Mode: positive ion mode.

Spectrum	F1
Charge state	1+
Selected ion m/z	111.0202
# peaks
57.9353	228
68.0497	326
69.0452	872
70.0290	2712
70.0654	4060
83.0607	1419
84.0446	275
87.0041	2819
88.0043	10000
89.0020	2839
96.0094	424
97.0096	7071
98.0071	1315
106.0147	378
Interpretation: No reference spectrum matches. Formula: undetermined. Observed at 368 s.

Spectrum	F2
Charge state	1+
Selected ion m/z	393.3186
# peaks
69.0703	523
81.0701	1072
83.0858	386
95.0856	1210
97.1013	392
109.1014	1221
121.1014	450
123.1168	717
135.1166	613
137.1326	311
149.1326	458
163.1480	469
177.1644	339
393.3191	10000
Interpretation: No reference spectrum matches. Ranked ion formulas (unconfirmed): C25H45OS+ 0.41. Fragments with one fitting formula: 163.1480 C12H19+, 149.1326 C11H17+, 137.1326 C10H17+, 135.1166 C10H15+, 123.1168 C9H15+, 121.1014 C9H13+, 109.1014 C8H13+, 97.1013 C7H13+, 95.0856 C7H11+, 83.0858 C6H11+, 81.0701 C6H9+, 69.0703 C5H9+. Observed at 368 s.

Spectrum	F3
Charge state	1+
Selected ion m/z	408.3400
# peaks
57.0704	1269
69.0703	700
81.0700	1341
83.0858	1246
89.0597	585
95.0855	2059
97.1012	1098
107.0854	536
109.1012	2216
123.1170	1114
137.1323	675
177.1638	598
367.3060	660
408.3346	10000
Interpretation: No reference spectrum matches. Formula: undetermined. Fragments with one fitting formula: 137.1323 C10H17+, 123.1170 C9H15+, 109.1012 C8H13+, 107.0854 C8H11+, 97.1012 C7H13+, 95.0855 C7H11+, 89.0597 C4H9O2+, 83.0858 C6H11+, 81.0700 C6H9+, 69.0703 C5H9+, 57.0704 C4H9+. Commonly read as 89.0597 (polyethylene glycol unit), though other structures fit. Observed at 369 s.

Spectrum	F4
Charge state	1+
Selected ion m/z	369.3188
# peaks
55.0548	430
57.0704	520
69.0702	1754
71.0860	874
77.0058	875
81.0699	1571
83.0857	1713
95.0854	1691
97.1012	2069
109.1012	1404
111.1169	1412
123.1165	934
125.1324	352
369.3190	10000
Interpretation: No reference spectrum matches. Ranked ion formulas (unconfirmed): C23H45OS+ 0.22. Fragments with one fitting formula: 125.1324 C9H17+, 123.1165 C9H15+, 111.1169 C8H15+, 109.1012 C8H13+, 97.1012 C7H13+, 95.0854 C7H11+, 83.0857 C6H11+, 81.0699 C6H9+, 71.0860 C5H11+, 69.0702 C5H9+, 57.0704 C4H9+, 55.0548 C4H7+. Observed at 371 s.

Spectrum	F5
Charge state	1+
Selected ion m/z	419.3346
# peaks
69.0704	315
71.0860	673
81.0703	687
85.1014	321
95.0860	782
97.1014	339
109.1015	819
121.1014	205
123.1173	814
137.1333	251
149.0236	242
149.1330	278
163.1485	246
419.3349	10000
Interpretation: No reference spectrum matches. Ranked ion formulas (unconfirmed): C27H47OS+ 0.10. Fragments with one fitting formula: 163.1485 C12H19+, 149.1330 C11H17+, 137.1333 C10H17+, 123.1173 C9H15+, 121.1014 C9H13+, 109.1015 C8H13+, 97.1014 C7H13+, 95.0860 C7H11+, 85.1014 C6H13+, 81.0703 C6H9+, 71.0860 C5H11+, 69.0704 C5H9+. Observed at 371 s.

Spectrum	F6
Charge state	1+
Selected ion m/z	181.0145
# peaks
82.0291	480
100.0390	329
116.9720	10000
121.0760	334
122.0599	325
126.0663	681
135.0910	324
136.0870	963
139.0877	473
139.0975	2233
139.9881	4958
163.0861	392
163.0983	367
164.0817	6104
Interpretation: Reads as inorganic or metal-containing ion. This scan alone may not settle the call. Confidence 0.78. Observed at 372 s.

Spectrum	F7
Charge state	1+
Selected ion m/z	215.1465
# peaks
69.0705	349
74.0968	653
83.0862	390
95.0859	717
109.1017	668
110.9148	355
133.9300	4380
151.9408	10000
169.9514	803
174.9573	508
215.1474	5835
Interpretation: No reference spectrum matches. Formula: undetermined. Fragments with one fitting formula: 109.1017 C8H13+, 95.0859 C7H11+, 74.0968 C4H12N+. Observed at 374 s.

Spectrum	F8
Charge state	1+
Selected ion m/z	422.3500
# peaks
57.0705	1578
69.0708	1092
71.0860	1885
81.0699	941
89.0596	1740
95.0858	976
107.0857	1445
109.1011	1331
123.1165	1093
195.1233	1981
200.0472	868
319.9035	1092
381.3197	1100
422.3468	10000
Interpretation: Tentative composition C30H45O+. The selected precursor is its M+1 isotope peak. Confidence 0.64. Observed at 376 s.

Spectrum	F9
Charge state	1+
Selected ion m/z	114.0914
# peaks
55.0547	214 (C4H7+)
58.0656	277 (C3H8N+)
69.0703	342 (C5H9+)
70.0655	320 (C4H8N+)
72.0446	149 (C3H6NO+)
72.0811	1039 (C4H10N+)
79.0545	399 (C6H7+)
86.0601	308 (C4H8NO+)
90.0009	1031
91.0005	690
96.0810	695 (C6H10N+)
99.0062	591
100.0058	574
114.0915	10000 (precursor)
Interpretation: Likely formula C6H11NO ([M+H]+, ion C6H12NO+). Confidence 0.75. Observed at 376 s.
Chance of each structure for C6H11NO [M+H]+: Caprolactam, OC1=NCCCCC1: 10% | 3-iminohexan-2-one, CCCC(=N)C(C)=O: 7% | something else: 83%

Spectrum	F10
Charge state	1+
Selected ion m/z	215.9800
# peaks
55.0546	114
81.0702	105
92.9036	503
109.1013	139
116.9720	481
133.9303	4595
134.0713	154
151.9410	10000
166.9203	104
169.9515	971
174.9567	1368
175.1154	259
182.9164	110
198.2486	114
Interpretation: Reads as inorganic or metal-containing ion. Confidence 0.80. Observed at 377 s.

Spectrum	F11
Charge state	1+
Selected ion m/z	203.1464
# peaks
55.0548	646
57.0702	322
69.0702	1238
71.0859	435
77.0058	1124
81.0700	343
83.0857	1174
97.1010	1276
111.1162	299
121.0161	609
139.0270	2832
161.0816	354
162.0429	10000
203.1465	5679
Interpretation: Tentative composition C11H23OS+. Much of the strong signal is not assigned to this ion. Observed at 379 s.

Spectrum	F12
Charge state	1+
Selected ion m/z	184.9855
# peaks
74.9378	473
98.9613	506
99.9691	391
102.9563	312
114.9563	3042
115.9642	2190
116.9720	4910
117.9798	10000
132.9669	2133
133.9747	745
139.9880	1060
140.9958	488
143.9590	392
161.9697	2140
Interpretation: Reads as inorganic or metal-containing ion. Confidence 0.80. Observed at 381 s.

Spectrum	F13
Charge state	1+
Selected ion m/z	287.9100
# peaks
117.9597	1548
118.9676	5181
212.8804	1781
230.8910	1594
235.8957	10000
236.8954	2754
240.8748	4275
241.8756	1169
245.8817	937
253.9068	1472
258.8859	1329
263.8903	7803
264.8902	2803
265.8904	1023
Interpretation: Reads as inorganic or metal-containing ion. Confidence 0.80. Observed at 381 s.

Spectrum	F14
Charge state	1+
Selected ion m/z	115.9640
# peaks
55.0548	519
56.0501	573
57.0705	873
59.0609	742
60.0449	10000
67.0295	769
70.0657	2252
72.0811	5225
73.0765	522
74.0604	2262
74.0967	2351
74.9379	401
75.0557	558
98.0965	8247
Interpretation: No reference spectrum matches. Formula: undetermined. Observed at 383 s.

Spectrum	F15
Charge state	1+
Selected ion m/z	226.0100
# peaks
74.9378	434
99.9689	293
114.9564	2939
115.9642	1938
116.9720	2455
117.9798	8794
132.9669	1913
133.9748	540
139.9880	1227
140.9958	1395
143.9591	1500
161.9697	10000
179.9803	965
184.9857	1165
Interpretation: Reads as inorganic or metal-containing ion. Confidence 0.80. Observed at 384 s.

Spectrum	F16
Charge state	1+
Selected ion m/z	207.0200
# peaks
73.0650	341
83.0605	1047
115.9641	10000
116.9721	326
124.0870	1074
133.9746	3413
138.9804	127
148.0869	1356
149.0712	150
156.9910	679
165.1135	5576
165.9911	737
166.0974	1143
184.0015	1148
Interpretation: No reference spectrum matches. Formula: undetermined. Observed at 385 s.

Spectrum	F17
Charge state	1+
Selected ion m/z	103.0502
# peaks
58.0657	121
59.0608	447 (C2H7N2+)
60.0448	10000 (C2H6NO+)
61.0401	3462
62.9295	387
74.0969	268
103.0505	278 (precursor)
Interpretation: [M+H]+ of C3H6N2O2, probably Acetylurea, CC(=O)NC(N)=O. Confidence 0.80. Observed at 385 s.
Chance of each structure for C3H6N2O2 [M+H]+: Acetylurea, CC(=O)NC(N)=O: 80% | something else: 20%

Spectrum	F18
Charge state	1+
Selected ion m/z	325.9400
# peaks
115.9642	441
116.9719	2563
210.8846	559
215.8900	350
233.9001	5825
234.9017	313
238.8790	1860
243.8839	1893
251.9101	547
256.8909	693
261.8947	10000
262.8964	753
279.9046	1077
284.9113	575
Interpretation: Reads as inorganic or metal-containing ion. Confidence 0.80. Observed at 386 s.

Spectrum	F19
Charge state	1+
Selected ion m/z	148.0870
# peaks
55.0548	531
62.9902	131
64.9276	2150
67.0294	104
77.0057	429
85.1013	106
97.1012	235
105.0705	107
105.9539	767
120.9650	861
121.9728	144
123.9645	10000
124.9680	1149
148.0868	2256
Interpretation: Ion formula C8H10N3+; adduct and structure open. This scan alone may not settle the call. Much of the strong signal is not assigned to this ion. Observed at 386 s.

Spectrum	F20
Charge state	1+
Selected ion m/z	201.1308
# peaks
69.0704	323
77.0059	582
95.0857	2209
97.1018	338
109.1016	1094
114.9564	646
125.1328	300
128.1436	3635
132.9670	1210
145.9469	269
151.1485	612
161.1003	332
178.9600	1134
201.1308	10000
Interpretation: Tentative composition C11H21OS+. Observed at 388 s.

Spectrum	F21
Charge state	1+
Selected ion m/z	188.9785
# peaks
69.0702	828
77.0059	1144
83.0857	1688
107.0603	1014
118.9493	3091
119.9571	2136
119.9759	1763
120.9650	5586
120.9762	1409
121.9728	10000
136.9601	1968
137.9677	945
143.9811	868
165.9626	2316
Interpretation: Reads as inorganic or metal-containing ion. Confidence 0.80. Observed at 390 s.

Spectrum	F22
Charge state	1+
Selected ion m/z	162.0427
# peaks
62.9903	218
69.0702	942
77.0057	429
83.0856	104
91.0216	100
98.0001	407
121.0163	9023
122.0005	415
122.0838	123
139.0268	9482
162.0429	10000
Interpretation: Probably not a sample metabolite as such: calcium adduct ion, CaC2H10N4O2+. Confidence 0.67. Observed at 390 s.

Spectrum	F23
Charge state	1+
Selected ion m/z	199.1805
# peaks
74.0967	10000 (C4H12N+)
83.0856	403 (C6H11+)
100.0757	3037 (C5H10NO+)
101.0318	334
111.0918	383
117.9594	548
131.9951	401
132.9908	684
139.0864	1664
158.1539	1317 (C9H20NO+)
170.1780	468
172.9649	334
175.9849	402
199.1802	3525 (precursor)
Interpretation: Likely formula C11H22N2O ([M+H]+, ion C11H23N2O+). Confidence 0.83. Observed at 392 s.
Chance of each structure for C11H22N2O [M+H]+: 3-cyclohexyl-1,1-diethylurea, CCN(CC)C(=O)NC1CCCCC1: 36% | something else: 64%

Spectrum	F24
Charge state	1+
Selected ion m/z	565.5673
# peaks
225.1599	373
261.2287	371
281.2953	2922 (C18H37N2+)
282.2784	10000 (C18H36NO+)
282.3068	593
283.2815	623
299.3040	1797
309.3257	3184 (C20H41N2+)
310.3102	9546 (C20H40NO+)
311.3109	348
327.3370	1887 (C20H43N2O+)
328.3390	402
513.8399	378
565.5644	447 (precursor)
Interpretation: Likely N-[2-(hexadecanoylamino)ethyl]octadecanamide, CCCCCCCCCCCCCCCCCC(=O)NCCNC(=O)CCCCCCCCCCCCCCC or a close isomer (C36H72N2O2, [M+H]+). Likely class: Fatty Acyls. Confidence 0.73. Observed at 392 s.
Chance of each structure for C36H72N2O2 [M+H]+: N-[2-(hexadecanoylamino)ethyl]octadecanamide, CCCCCCCCCCCCCCCCCC(=O)NCCNC(=O)CCCCCCCCCCCCCCC: 73% | something else: 27%

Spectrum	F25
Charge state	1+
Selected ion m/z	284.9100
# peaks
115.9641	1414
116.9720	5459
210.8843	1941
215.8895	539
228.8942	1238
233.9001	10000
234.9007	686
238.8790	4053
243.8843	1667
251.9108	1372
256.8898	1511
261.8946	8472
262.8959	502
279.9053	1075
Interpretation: Reads as inorganic or metal-containing ion. Confidence 0.80. Observed at 393 s.

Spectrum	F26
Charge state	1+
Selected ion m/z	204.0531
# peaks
62.9905	277
69.0702	391
77.0057	257
83.0860	289
97.1014	896
116.9521	309
121.0160	1192 (C4H6KN2+)
138.0550	400
139.0271	1821 (C4H8KN2O+)
162.0428	10000 (C6H9KN3+)
163.0865	315
Interpretation: Tentative composition C8H11KN3O+. Another ion of the same compound would help confirm this. Confidence 0.74. Observed at 397 s.

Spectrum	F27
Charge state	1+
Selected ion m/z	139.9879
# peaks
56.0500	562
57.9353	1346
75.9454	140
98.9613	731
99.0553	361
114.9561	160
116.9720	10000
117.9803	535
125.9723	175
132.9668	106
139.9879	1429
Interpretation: Reads as inorganic or metal-containing ion. This scan alone may not settle the call. Confidence 0.78. Observed at 397 s.

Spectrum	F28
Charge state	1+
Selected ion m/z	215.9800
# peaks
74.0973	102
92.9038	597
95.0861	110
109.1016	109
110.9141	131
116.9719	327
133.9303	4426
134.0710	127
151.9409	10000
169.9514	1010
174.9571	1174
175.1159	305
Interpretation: Reads as inorganic or metal-containing ion. Confidence 0.80. Observed at 398 s.

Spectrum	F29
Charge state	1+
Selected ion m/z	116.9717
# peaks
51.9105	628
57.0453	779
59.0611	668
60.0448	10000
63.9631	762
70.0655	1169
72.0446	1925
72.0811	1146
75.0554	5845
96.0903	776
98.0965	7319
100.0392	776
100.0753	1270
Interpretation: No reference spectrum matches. Formula: undetermined. Observed at 399 s.

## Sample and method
Source given for the study: environmental samples
Instrument: Q Exactive
Preparation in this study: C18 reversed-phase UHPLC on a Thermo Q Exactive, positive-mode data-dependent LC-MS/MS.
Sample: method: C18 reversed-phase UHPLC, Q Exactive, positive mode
Project: EMP 500 Metabolomics
